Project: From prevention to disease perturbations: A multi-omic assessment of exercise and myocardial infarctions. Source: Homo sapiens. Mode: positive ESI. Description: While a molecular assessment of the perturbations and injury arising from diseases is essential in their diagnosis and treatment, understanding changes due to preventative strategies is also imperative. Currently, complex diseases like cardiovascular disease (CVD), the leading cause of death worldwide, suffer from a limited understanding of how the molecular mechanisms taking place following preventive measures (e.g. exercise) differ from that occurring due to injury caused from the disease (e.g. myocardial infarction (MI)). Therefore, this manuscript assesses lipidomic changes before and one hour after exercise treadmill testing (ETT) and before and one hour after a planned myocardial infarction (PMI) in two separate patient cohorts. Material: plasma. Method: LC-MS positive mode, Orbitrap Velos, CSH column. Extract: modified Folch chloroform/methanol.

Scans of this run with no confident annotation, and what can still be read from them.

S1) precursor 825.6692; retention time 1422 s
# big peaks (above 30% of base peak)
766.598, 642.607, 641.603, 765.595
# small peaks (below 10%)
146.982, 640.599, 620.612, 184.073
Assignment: Tentatively the lipid SM 41:1;O2 (C46H93N2O6P, [M+Na]+). What was isolated is the M+2 isotope of that ion. Confidence 0.53.

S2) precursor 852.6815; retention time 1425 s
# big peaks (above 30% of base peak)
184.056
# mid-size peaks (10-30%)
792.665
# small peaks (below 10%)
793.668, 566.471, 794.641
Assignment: Ion formula C50H95NO7P+; adduct and structure open. This scan alone may not settle the call.

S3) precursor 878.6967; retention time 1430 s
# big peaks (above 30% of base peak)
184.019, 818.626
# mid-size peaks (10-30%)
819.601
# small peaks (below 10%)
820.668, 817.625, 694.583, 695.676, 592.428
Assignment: Ion formula probably C52H97NO7P+. This scan alone may not settle the call. Some main peaks are unassigned, so the spectrum may be mixed.

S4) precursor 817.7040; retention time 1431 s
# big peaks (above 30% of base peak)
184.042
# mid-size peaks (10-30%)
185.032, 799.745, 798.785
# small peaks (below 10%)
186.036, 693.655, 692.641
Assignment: Ion formula probably C47H96N2O6P+. What was isolated is the M+2 isotope of that ion.

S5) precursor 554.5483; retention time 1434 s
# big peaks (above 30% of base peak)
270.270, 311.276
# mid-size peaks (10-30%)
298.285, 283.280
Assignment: Ion formula probably C35H72NO3+. This scan alone may not settle the call.

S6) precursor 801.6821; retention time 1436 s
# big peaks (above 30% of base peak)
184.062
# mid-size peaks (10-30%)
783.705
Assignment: Ion formula probably C46H94N2O6P+.

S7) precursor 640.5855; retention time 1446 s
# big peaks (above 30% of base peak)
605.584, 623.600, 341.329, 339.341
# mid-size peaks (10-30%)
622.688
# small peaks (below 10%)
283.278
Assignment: Ion formula C39H78NO5+; adduct and structure open. This scan alone may not settle the call. Some main peaks are unassigned, so the spectrum may be mixed.

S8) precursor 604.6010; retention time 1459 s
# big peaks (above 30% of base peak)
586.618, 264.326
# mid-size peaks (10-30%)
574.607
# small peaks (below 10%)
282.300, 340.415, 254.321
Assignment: Ion formula probably C40H78NO2+. This scan alone may not settle the call. Some main peaks are unassigned, so the spectrum may be mixed.

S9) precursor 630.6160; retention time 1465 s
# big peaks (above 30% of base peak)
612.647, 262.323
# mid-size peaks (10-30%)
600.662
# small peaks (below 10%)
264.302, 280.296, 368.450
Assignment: Ion formula C42H80NO2+; adduct and structure open. This scan alone may not settle the call. Some main peaks are unassigned, so the spectrum may be mixed.

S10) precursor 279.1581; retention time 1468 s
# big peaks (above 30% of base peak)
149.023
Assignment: Likely formula C16H22O4 ([M+H]+, ion C16H23O4+). This scan alone may not settle the call. Confidence 0.81.
Peak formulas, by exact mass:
- 149.023 = C8H5O3+
Possible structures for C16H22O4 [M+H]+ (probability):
- Dibutyl phthalate, CCCCOC(=O)c1ccccc1C(=O)OCCCC 0.25
- Diisobutyl phthalate, CC(C)COC(=O)c1ccccc1C(=O)OCC(C)C 0.07
- Octyl hydrogen phthalate, CCCCCCCCOC(=O)c1ccccc1C(=O)O 0.05
- something else 0.63

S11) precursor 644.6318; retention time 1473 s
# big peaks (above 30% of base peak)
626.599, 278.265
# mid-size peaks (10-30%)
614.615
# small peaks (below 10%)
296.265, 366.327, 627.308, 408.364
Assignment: Likely formula C43H83NO3 ([M+H-H2O]+, ion C43H82NO2+). This scan alone may not settle the call. Confidence 0.93.
Peak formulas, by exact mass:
- 626.599 = C43H78O2+•

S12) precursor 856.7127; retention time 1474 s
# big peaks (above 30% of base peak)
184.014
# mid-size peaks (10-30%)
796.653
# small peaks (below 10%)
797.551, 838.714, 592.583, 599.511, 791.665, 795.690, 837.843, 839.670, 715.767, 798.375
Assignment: Ion formula probably C50H99NO7P+. This scan alone may not settle the call. Confidence 0.77.

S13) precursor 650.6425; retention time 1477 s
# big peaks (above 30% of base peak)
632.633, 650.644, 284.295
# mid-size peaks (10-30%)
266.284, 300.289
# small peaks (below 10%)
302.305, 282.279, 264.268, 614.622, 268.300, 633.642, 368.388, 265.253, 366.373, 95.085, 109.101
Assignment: Tentatively the lipid Cer 42:1;O2 (C42H83NO3, [M+H]+). Confidence 0.66.
Peak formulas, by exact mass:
- 650.644 = C42H84NO3+ (precursor)
- 632.633 = C42H82NO2+ (loss of H2O)
- 614.622 = C42H80NO+ (loss of 2 H2O)
- 302.305 = C18H40NO2+
- 300.289 = C18H38NO2+
- 284.295 = C18H38NO+
- 282.279 = C18H36NO+
- 268.300 = C18H38N+
- 266.284 = C18H36N+
- 264.268 = C18H34N+

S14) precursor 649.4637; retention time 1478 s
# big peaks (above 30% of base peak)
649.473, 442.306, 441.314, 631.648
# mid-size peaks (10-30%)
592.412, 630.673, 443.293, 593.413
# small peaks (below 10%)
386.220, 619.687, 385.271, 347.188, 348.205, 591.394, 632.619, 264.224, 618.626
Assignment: Ion formula probably C42H64O3P+. What was isolated is the M+2 isotope of that ion.

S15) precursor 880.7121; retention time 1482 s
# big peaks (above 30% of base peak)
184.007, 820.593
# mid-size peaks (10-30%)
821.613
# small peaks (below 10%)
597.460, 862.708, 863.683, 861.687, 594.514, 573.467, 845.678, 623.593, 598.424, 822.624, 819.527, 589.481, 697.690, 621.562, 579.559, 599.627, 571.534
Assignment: Ion formula probably C52H99NO7P+. This scan alone may not settle the call. Confidence 0.75.
